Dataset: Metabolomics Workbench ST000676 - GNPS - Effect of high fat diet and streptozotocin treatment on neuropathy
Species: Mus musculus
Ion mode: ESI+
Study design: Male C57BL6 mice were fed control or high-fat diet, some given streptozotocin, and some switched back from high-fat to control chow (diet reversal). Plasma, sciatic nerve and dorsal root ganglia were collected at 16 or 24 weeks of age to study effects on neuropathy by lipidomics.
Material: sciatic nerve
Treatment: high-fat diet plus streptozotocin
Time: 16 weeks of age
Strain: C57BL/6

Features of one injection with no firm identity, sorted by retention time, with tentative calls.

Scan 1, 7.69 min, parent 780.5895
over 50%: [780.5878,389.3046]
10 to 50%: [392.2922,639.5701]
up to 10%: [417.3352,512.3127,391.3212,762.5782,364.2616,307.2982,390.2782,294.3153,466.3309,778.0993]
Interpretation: A weak lead: PE O-40:5, C45H82NO7P, [M+H]+.
Assigned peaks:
m/z 389.3046 C25H41O3+
m/z 391.3212 C25H43O3+
m/z 417.3352 C27H45O3+
m/z 512.3127 C27H47NO6P+
m/z 639.5701 C43H75O3+ (C2H8NO4P lost)
m/z 762.5782 C45H81NO6P+ (H2O lost)
m/z 780.5878 precursor

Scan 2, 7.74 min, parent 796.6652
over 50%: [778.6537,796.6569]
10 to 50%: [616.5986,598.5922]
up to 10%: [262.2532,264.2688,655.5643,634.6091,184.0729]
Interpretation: Precursor loses H2O to 778.6537, C6H12O6 to 616.5986. No confident formula. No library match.

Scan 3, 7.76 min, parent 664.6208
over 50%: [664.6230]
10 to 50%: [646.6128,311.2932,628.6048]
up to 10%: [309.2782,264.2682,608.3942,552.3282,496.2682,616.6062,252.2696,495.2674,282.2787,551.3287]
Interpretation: A weak lead: Cer 42:2;O3, C42H81NO4, [M+H]+.
Assigned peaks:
m/z 252.2696 C17H34N+
m/z 264.2682 C18H34N+
m/z 309.2782 C20H37O2+
m/z 311.2932 C20H39O2+
m/z 628.6048 C42H78NO2+ (2 H2O lost)
m/z 646.6128 C42H80NO3+ (H2O lost)
m/z 664.6230 precursor

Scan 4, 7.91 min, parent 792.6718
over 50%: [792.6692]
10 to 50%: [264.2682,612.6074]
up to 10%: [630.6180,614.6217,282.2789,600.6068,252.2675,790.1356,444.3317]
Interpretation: A weak lead: HexCer 42:2;O2, C48H91NO8, [M+H-H2O]+.
Assigned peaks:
m/z 252.2675 C17H34N+
m/z 264.2682 C18H34N+
m/z 282.2789 C18H36NO+
m/z 600.6068 C41H78NO+ (C7H12O6 lost)
m/z 612.6074 C42H78NO+ (C6H12O6 lost)
m/z 614.6217 C42H80NO+ (C6H10O6 lost)
m/z 630.6180 C42H80NO2+ (C6H10O5 lost)
m/z 792.6692 precursor

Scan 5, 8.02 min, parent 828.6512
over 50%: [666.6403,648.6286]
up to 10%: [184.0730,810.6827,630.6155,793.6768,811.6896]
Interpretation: Tentative composition C47H91NO8P+. A better scan would help confirm this.
Assigned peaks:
m/z 184.0730 C5H15NO4P+
m/z 630.6155 C42H80NO2+ (C5H11O6P lost)
m/z 648.6286 C42H82NO3+ (C5H9O5P lost)
m/z 666.6403 C42H84NO4+ (C5H7O4P lost)

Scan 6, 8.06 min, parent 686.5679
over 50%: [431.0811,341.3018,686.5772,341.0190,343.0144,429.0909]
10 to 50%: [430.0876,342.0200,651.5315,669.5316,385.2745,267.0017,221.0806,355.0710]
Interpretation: Tentative composition C43H76NO5+. A better scan would help confirm this.

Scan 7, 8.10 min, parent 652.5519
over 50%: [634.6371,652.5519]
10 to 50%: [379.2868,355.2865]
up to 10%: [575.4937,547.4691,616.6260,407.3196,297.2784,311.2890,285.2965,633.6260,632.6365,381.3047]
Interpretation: Tentative composition C39H74NO6+. A better scan would help confirm this.

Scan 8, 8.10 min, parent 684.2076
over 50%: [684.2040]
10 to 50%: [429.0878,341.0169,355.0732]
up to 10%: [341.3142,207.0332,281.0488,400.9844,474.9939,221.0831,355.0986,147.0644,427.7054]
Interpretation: Likely siloxane background ion.

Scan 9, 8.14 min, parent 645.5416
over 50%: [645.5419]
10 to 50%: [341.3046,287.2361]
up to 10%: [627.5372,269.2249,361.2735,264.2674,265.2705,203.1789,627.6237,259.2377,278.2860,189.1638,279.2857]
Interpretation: Tentative composition C41H73O5+.
Assigned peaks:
m/z 189.1638 C14H21+
m/z 203.1789 C15H23+
m/z 269.2249 C20H29+
m/z 287.2361 C20H31O+
m/z 341.3046 C21H41O3+
m/z 361.2735 C23H37O3+
m/z 627.5372 C41H71O4+ (H2O lost)
m/z 645.5419 precursor

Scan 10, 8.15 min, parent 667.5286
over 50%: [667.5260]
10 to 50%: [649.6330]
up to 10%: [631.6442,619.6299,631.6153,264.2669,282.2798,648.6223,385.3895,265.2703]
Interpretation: The ion is C41H72NaO5+. Another ion of the same compound would help confirm this.

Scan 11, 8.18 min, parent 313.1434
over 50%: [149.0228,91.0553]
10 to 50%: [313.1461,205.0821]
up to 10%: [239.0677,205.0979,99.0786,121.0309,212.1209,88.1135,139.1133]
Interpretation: [M+H]+ of C19H20O4; probably Benzyl butyl phthalate, CCCCOC(=O)c1ccccc1C(=O)OCc1ccccc1 or a near isomer. Class: Benzene and substituted derivatives. A better scan would help confirm this.
Chance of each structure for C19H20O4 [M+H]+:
Benzyl butyl phthalate, CCCCOC(=O)c1ccccc1C(=O)OCc1ccccc1, p=80%
other, p=20%
Assigned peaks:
m/z 149.0228 C8H5O3+ (C11H16O lost)
m/z 313.1461 precursor

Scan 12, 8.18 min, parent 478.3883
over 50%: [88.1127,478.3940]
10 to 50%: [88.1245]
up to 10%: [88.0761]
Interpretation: Tentative composition C29H52NO4+. Class: Steroids and steroid derivatives.
Assigned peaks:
m/z 88.0761 C4H10NO+
m/z 88.1127 C5H14N+
m/z 478.3940 precursor

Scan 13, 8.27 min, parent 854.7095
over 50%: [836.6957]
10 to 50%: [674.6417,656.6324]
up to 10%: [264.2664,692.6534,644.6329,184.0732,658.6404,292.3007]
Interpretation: A weak lead: HexCer 44:2;O3, C50H95NO9, [M+H]+.
Assigned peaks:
m/z 644.6329 C43H82NO2+
m/z 656.6324 C44H82NO2+ (C6H14O7 lost)
m/z 674.6417 C44H84NO3+ (C6H12O6 lost)
m/z 692.6534 C44H86NO4+ (C6H10O5 lost)
m/z 836.6957 C50H94NO8+ (H2O lost)

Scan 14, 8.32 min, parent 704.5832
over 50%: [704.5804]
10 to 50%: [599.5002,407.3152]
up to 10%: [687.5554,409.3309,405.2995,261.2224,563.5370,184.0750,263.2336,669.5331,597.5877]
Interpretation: C43H78NO6+; most likely C43H74O6 as [M+NH4]+. No structure assigned. Class: Glycerolipids.
Assigned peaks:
m/z 184.0750 C12H10NO+
m/z 261.2224 C18H29O+
m/z 405.2995 C25H41O4+
m/z 407.3152 C25H43O4+
m/z 409.3309 C25H45O4+
m/z 563.5370 C37H71O3+ (C6H7NO3 lost)
m/z 599.5002 C39H67O4+ (C4H11NO2 lost)
m/z 687.5554 C43H75O6+ (NH3 lost)
m/z 704.5804 precursor

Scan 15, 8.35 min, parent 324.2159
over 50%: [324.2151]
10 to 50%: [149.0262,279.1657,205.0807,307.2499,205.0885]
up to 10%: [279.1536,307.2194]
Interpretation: The ion is C18H30NO4+. A better scan would help confirm this.

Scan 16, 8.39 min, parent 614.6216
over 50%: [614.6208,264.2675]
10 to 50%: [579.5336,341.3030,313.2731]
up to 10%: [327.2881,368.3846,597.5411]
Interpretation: A weak lead: Cer 42:1;O2, C42H83NO3, [M+H-2H2O]+.
Assigned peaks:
m/z 264.2675 C18H34N+
m/z 614.6208 precursor

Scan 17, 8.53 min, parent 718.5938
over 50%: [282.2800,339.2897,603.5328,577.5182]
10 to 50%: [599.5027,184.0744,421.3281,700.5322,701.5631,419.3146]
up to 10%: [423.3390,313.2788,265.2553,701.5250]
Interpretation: Tentative composition C44H80NO6+.
Assigned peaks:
m/z 184.0744 C12H10NO+
m/z 282.2800 C18H36NO+
m/z 339.2897 C21H39O3+
m/z 419.3146 C26H43O4+
m/z 421.3281 C26H45O4+
m/z 577.5182 C37H69O4+ (C7H11NO2 lost)
m/z 599.5027 C39H67O4+ (C5H13NO2 lost)
m/z 603.5328 C39H71O4+ (C5H9NO2 lost)

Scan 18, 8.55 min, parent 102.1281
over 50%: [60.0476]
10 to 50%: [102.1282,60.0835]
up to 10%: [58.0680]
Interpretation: Tentative composition C6H16N+.

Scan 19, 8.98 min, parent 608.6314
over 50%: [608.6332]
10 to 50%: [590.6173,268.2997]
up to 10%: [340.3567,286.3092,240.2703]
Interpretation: C40H82NO2+; most likely C40H81NO2 as [M+H]+. No structure assigned.

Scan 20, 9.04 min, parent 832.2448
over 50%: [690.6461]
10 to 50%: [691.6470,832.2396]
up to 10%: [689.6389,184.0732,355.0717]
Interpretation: Likely siloxane background ion. A better scan would help confirm this.

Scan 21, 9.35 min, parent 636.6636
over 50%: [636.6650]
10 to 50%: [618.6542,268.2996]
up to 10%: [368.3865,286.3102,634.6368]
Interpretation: Tentatively N-[(2S,3R)-3-hydroxyoctadecan-2-yl]tetracosanamide, CCCCCCCCCCCCCCCCCCCCCCCC(=O)NC(C)C(O)CCCCCCCCCCCCCCC or a related isomer (C42H85NO2, [M+H]+).
Chance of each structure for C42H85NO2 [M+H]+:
N-[(2S,3R)-3-hydroxyoctadecan-2-yl]tetracosanamide, CCCCCCCCCCCCCCCCCCCCCCCC(=O)NC(C)C(O)CCCCCCCCCCCCCCC, p=53%
N-(1-hydroxyoctadecan-2-yl)tetracosanamide, CCCCCCCCCCCCCCCCCCCCCCCC(=O)NC(CO)CCCCCCCCCCCCCCCC, p=5%
other, p=42%
Assigned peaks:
m/z 268.2996 C18H38N+
m/z 286.3102 C18H40NO+
m/z 368.3865 C24H50NO+
m/z 618.6542 C42H84NO+ (H2O lost)
m/z 636.6650 precursor

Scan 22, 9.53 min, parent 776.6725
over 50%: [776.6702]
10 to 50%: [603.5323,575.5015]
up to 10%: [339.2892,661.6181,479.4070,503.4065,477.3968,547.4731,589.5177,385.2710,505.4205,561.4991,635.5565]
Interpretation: Tentative composition C48H90NO6+. Class: Glycerolipids.
Assigned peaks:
m/z 339.2892 C21H39O3+
m/z 385.2710 C25H37O3+
m/z 479.4070 C30H55O4+
m/z 503.4065 C32H55O4+
m/z 547.4731 C35H63O4+
m/z 575.5015 C37H67O4+
m/z 589.5177 C38H69O4+ (C10H21NO2 lost)
m/z 603.5323 C39H71O4+ (C9H19NO2 lost)
m/z 635.5565 C40H75O5+ (C8H15NO lost)
m/z 661.6181 C46H79NO+•
m/z 776.6702 precursor

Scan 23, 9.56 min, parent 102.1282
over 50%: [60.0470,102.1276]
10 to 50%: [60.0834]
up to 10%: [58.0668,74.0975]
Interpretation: Tentative composition C6H16N+. Some main peaks are unassigned, so the spectrum may be mixed.

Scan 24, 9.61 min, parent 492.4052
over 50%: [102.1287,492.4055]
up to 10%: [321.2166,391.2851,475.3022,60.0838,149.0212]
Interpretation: Tentative composition C30H54NO4+. A better scan would help confirm this.

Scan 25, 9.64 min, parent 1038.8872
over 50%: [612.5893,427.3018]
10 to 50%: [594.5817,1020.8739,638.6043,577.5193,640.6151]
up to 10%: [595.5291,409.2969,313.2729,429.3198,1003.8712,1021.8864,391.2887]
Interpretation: C62H120NO10+; most likely C62H119NO10 as [M+H]+. No structure assigned. Class: Sphingolipids. A better scan would help confirm this.
Chance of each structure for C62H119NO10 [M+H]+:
CCCCCCCCCCCCCC=CC(O)C(COC1OC(CO)C(O)C(O)C1OC(=O)CCCCCCCCCCCCCCC)NC(=O)C(O)CCCCCCCCCCCCCCCCCCCC, p=30%
CCCCCCCCCCCC=CC(O)C(COC1OC(CO)C(O)C(O)C1OC(=O)CCCCCCCCCCCCCCC)NC(=O)C(O)CCCCCCCCCCCCCCCCCCCCCC, p=5%
other, p=65%
Assigned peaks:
m/z 313.2729 C19H37O3+
m/z 427.3018 C31H39O+
m/z 429.3198 C24H45O6+
m/z 577.5193 C37H69O4+
m/z 594.5817 C38H76NO3+
m/z 595.5291 C37H71O5+
m/z 612.5893 C38H78NO4+
m/z 638.6043 C40H80NO4+
m/z 640.6151 C44H80O2+•
m/z 1020.8739 C62H118NO9+ (H2O lost)

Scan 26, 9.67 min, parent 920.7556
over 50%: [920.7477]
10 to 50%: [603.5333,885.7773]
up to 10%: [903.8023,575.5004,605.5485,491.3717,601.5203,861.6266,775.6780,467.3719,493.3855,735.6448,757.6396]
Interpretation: Tentative composition C59H100NO6+.

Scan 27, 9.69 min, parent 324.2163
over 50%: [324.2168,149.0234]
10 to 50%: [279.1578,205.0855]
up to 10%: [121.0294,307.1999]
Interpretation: The ion is C18H30NO4+. A better scan would help confirm this.
Assigned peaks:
m/z 149.0234 C8H5O3+ (C10H25NO lost)
m/z 279.1578 C16H23O4+ (C2H7N lost)
m/z 324.2168 precursor

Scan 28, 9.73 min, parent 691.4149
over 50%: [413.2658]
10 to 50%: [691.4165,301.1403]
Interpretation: Tentative composition C40H60NaO8+. A better scan would help confirm this.
Assigned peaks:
m/z 301.1403 C16H22NaO4+
m/z 691.4165 precursor

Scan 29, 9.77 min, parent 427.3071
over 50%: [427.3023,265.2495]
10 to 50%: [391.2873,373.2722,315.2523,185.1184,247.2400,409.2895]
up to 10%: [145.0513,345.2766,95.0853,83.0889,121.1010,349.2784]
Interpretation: Tentative composition C24H43O6+. A better scan would help confirm this.
